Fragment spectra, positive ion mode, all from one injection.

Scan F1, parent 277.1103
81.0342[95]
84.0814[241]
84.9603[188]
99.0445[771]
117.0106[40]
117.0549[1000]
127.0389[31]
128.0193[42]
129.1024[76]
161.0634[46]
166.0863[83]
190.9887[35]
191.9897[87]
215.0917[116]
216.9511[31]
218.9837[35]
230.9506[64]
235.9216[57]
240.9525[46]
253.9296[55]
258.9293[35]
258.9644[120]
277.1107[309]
Fragments with one fitting formula: 117.0549 C5H9O3+, 99.0445 C5H7O2+, 84.0814 C5H10N+, 81.0342 C5H5O+. RT 34 s.

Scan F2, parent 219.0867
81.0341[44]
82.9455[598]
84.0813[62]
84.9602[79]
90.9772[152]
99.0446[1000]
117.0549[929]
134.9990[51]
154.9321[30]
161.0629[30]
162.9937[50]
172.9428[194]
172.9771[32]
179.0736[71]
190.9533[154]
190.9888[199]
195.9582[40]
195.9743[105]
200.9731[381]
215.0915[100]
Tentative composition C9H15O6+. RT 34 s.
Assigned peaks: m/z 81.0341 C5H5O+; m/z 99.0446 C5H7O2+; m/z 117.0549 C5H9O3+

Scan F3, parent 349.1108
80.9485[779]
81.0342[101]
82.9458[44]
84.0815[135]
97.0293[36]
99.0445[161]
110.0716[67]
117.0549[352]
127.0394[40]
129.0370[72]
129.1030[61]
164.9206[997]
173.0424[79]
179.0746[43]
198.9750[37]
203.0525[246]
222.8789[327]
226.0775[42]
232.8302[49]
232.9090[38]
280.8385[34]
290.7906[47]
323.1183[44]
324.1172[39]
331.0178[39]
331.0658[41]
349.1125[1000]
Mass differences fit C6H10O4 to 203.0525. Fragments with one fitting formula: 117.0549 C5H9O3+, 110.0716 C5H8N3+, 99.0445 C5H7O2+, 84.0815 C5H10N+, 81.0342 C5H5O+. RT 36 s.

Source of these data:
Species named by the depositors: Lingulodinium
Instrument: Q Exactive
Study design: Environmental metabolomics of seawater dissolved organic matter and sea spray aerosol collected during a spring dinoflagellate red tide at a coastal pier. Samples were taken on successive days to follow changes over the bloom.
Setting: coastal pier, red tide bloom
Material: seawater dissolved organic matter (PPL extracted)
Method: positive mode
Data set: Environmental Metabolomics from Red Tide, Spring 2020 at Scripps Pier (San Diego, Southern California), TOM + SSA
